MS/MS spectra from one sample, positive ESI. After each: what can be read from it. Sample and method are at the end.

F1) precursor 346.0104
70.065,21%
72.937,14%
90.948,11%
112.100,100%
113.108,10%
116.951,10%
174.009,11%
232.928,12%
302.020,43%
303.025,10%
Reads as iron adduct ion (FeC10H14N2O8+). Retention time: 0.5 min.

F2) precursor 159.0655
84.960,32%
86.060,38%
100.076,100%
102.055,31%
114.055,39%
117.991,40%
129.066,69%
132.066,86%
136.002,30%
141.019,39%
Small ions: 129.066 C5H9N2O2+, 114.055 C5H8NO2+, 102.055 C4H8NO2+, 86.060 C4H8NO+. Retention time: 0.5 min.

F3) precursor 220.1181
72.045,9% [C3H6NO+ (C6H12O4 lost)]
90.055,100% [C3H8NO2+ (C6H10O3 lost)]
90.977,53%
95.061,15%
116.035,16% [C4H6NO3+ from *C(=O)NCCC(=O)O]
124.076,9% [C7H10NO+ (C2H8O4 lost)]
176.119,16%
184.097,22% [C9H14NO3+ (2 H2O lost)]
202.108,34% [C9H16NO4+ (H2O lost)]
220.118,32% [precursor]
[M+H]+ of C9H17NO5, probably pantothenic acid, CC(C)(CO)C(O)C(=O)NCCC(=O)O. Retention time: 0.6 min.
Ranked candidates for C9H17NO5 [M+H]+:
  0.83 pantothenic acid, CC(C)(CO)C(O)C(=O)NCCC(=O)O
  0.17 not listed

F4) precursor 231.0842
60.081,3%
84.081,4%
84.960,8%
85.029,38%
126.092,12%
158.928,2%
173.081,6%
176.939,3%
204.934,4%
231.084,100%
Small ions: 126.092 C7H12NO+, 84.081 C5H10N+, 60.081 C3H10N+. Retention time: 0.6 min.

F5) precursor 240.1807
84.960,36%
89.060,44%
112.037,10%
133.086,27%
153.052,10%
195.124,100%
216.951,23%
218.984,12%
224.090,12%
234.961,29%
Ion C10H26NO5+, likely [M+NH4]+ of C10H22O5; structure open. Retention time: 0.6 min.

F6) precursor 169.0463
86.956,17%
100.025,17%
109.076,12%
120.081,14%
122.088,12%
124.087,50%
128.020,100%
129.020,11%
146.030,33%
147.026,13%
Unassigned. Retention time: 0.6 min.

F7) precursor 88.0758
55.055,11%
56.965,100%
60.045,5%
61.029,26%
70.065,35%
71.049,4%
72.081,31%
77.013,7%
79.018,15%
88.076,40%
Ion formula probably C4H10NO+. May be an in-source fragment. Some main peaks are unassigned, so the spectrum may be mixed. Retention time: 0.6 min.

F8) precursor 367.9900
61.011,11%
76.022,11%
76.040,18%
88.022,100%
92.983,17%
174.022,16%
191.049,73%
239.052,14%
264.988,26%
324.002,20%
Reads as iron adduct ion (FeC9H14NO11+). This scan alone may not settle the call. Retention time: 0.6 min.

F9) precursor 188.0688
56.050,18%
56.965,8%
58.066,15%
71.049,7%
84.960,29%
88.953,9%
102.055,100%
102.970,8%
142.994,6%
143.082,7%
Small ions: 71.049 C4H7O+, 58.066 C3H8N+, 56.050 C3H6N+. Retention time: 0.6 min.

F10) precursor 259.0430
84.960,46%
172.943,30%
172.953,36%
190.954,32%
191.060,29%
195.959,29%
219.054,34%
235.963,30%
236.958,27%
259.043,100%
Likely inorganic or metal-containing ion. Retention time: 0.6 min.

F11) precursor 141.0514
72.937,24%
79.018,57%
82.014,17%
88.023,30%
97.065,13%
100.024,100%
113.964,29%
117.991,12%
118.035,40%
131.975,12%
Unknown. Retention time: 0.6 min.

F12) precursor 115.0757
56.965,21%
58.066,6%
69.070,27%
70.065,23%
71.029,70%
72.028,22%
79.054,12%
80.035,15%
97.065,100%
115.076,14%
Neutral losses: H2O to 97.065, 2 H2O to 79.054, CH2O2 to 69.070. Small ions: 97.065 C6H9O+, 70.065 C4H8N+, 69.070 C5H9+, 58.066 C3H8N+. Possible markers: 70.065 (proline immonium). Retention time: 0.6 min.

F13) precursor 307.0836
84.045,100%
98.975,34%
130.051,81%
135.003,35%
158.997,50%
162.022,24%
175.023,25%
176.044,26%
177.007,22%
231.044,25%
Small ions: 84.045 C4H6NO+. Possible markers: 84.045 (glutamate or glutamine fragment). Retention time: 0.6 min.

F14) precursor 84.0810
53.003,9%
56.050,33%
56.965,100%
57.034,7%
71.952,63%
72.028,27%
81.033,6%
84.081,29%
The ion is C5H10N+. Retention time: 0.6 min.

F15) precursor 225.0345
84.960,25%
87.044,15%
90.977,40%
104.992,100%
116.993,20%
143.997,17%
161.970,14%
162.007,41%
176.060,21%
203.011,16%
Formula candidates: C7H14O4PS+ (63% of fragment height). Retention time: 0.7 min.

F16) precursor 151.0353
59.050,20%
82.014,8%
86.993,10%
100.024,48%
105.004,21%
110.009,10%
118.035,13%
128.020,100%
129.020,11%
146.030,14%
Reads as magnesium adduct ion (MgC5H7N2O2+). Retention time: 0.7 min.

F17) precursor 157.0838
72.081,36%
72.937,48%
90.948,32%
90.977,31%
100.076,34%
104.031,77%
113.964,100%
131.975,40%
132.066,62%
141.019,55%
The ion is C6H14NaO3+. This ion alone may not settle the call. Some main peaks are unassigned, so the spectrum may be mixed. Retention time: 0.7 min.

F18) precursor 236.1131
57.034,9% [C3H5O+ (C6H13NO5 lost)]
102.055,14%
103.059,7%
154.942,7%
159.065,100% [C7H11O4+ (C2H7NO2 lost)]
160.069,9%
172.944,10%
172.953,13%
190.954,7%
195.960,7%
[M+NH4]+ of C9H14O6, probably triacetin, CC(=O)OCC(COC(C)=O)OC(C)=O. Retention time: 0.7 min.
Ranked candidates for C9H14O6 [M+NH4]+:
  0.89 triacetin, CC(=O)OCC(COC(C)=O)OC(C)=O
  0.11 not listed

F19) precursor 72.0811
55.055,100% [C4H7+ (NH3 lost)]
56.058,3%
57.058,22%
72.081,92% [precursor]
The ion is C4H10N+. Retention time: 0.7 min.

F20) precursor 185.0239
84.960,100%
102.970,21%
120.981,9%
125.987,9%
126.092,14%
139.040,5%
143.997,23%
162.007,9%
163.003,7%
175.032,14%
Reads as calcium adduct ion (CaC5H9N2O3+). Retention time: 0.7 min.

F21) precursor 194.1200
58.066,15% [C3H8N+ (C8H8O2 lost)]
70.065,7% [C4H8N+ (C7H8O2 lost)]
89.060,31%
120.045,25% [C7H6NO+ (C4H10O lost)]
130.017,6%
133.086,8%
135.045,41% [C8H7O2+ (C3H9N lost)]
149.012,4%
172.953,7%
194.118,100% [precursor]
Ion C11H16NO2+, likely [M+H]+ of C11H15NO2; structure open. Retention time: 0.7 min.

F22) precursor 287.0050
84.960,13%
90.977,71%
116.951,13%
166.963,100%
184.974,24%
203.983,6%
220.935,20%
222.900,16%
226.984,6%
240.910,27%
Likely inorganic or metal-containing ion. Retention time: 0.7 min.

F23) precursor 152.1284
59.050,4% [C3H7O+ (C3H11NO2 lost)]
73.065,100% [C4H9O+ from *CCOCC]
74.068,4%
89.060,35% [C4H9O2+ (C2H9NO lost)]
117.091,8% [C6H13O2+ (H2O + NH3 lost)]
129.020,4%
130.017,5%
135.102,28% [C6H15O3+ (NH3 lost)]
[M+NH4]+ of C6H14O3, probably 2-(2-Ethoxyethoxy)ethanol, CCOCCOCCO. Likely class: Organooxygen compounds. Retention time: 0.7 min.
Ranked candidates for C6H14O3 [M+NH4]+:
  0.80 2-(2-Ethoxyethoxy)ethanol, CCOCCOCCO
  0.20 not listed

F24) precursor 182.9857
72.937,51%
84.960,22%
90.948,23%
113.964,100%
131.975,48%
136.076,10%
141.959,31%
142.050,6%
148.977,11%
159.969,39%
Likely inorganic or metal-containing ion. Retention time: 0.7 min.

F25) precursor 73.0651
55.055,100% [C4H7+ (H2O lost)]
56.050,10%
56.058,7%
57.034,4%
57.058,19%
73.065,15% [precursor]
The ion is C4H9O+. Likely class: Organooxygen compounds. May be an in-source fragment. Retention time: 0.8 min.

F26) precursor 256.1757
84.960,4%
89.060,100% [C4H9O2+ from *CCOCCO]
90.063,5%
133.086,59% [C6H13O3+ from *CCOCCOCCO]
140.069,6%
151.097,5% [C6H15O4+ from *OCCOCCOCCO]
177.113,7% [C8H17O4+ from *CCOCCOCCOCCO]
232.928,5%
239.149,57% [C10H23O6+ (NH3 lost)]
240.153,8%
[M+NH4]+ of C10H22O6, probably pentaethylene glycol, OCCOCCOCCOCCOCCO. Retention time: 0.8 min.
Ranked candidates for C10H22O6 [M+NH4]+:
  0.90 pentaethylene glycol, OCCOCCOCCOCCOCCO
  0.10 not listed

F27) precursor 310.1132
60.045,31% [C2H6NO+]
84.045,32% [C4H6NO+]
112.040,30% [C5H6NO2+ (C6H14O7 lost)]
121.029,97% [C7H5O2+ (C4H15NO7 lost)]
136.076,37% [C8H10NO+ (C3H10O8 lost)]
165.055,39% [C9H9O3+ (C2H11NO6 lost)]
167.034,71% [C8H7O4+ (C3H13NO5 lost)]
182.082,32% [C9H12NO3+ (C2H8O6 lost)]
197.045,49% [C9H9O5+ (C2H11NO4 lost)]
274.092,100% [C11H16NO7+ (2 H2O lost)]
[M+H]+ of C11H19NO9; probably N-acetylneuraminate, CC(=O)NC1C(O)CC(O)(C(=O)O)OC1C(O)C(O)CO or a near isomer. Retention time: 0.8 min.
Ranked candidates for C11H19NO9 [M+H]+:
  0.40 N-acetylneuraminate, CC(=O)NC1C(O)CC(O)(C(=O)O)OC1C(O)C(O)CO
  0.06 Aceneuramic acid, CC(=O)NC(C(O)CC(=O)C(=O)O)C(O)C(O)C(O)CO
  0.54 not listed

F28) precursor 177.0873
56.050,25% [C3H6N+ (C3H7NO4 lost)]
88.022,5%
102.055,100% [C4H8NO2+ (C2H5NO2 lost)]
119.050,12%
128.951,6%
131.082,5% [C5H11N2O2+ (CH2O2 lost)]
146.962,4%
149.012,7%
160.075,4%
177.087,10% [precursor]
Ion C6H13N2O4+, likely [M+H]+ of C6H12N2O4; structure open. Likely class: Carboxylic acids and derivatives. This scan alone may not settle the call. Retention time: 0.9 min.
Ranked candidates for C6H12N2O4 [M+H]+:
  0.41 Ethylenediaminediacetic acid, O=C(O)CNCCNCC(=O)O
  0.23 2-amino-3-(carboxymethylamino)butanoic acid, CC(NCC(=O)O)C(N)C(=O)O
  0.05 2-amino-4-(2-aminoacetyl)oxybutanoic acid, NCC(=O)OCCC(N)C(=O)O
  0.31 not listed

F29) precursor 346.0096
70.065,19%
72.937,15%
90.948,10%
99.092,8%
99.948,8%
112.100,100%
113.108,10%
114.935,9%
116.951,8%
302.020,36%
Reads as iron adduct ion (FeC10H14N2O8+). Retention time: 0.9 min.

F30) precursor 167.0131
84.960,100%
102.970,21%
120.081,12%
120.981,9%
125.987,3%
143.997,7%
Reads as calcium adduct ion (CaC5H7N2O2+). Retention time: 0.9 min.

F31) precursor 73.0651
55.055,100% [C4H7+ (H2O lost)]
56.050,8%
56.058,6%
57.058,20%
73.065,11% [precursor]
The ion is C4H9O+. May be an in-source fragment. Retention time: 0.9 min.

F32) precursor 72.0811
55.055,100% [C4H7+ (NH3 lost)]
56.058,4%
57.058,25%
72.081,98% [precursor]
Ion formula probably C4H10N+. Retention time: 0.9 min.

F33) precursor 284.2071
89.060,73% [C4H9O2+ (C8H21NO4 lost)]
133.086,62% [C6H13O3+ (C6H17NO3 lost)]
151.097,7% [C6H15O4+ (C6H15NO2 lost)]
177.113,9%
239.149,100% [C10H23O6+ (C2H7N lost)]
240.153,13%
261.055,16%
279.065,7%
[M+NH4]+ of C12H26O6; best candidate, uncertain: 3,6,9,12,15-Pentaoxaheptadecan-1-ol, CCOCCOCCOCCOCCOCCO. Retention time: 1.0 min.
Ranked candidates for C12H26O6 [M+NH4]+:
  0.54 3,6,9,12,15-Pentaoxaheptadecan-1-ol, CCOCCOCCOCCOCCOCCO
  0.46 not listed

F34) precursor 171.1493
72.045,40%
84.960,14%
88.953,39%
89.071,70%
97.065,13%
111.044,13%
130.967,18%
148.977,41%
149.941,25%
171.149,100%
The ion is C9H19N2O+. Retention time: 1.0 min.

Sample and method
Organism: Mus musculus
MS platform: Q Exactive
Study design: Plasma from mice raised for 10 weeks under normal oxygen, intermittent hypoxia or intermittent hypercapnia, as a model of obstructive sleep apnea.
Time: 10 weeks
Material: blood plasma
Study: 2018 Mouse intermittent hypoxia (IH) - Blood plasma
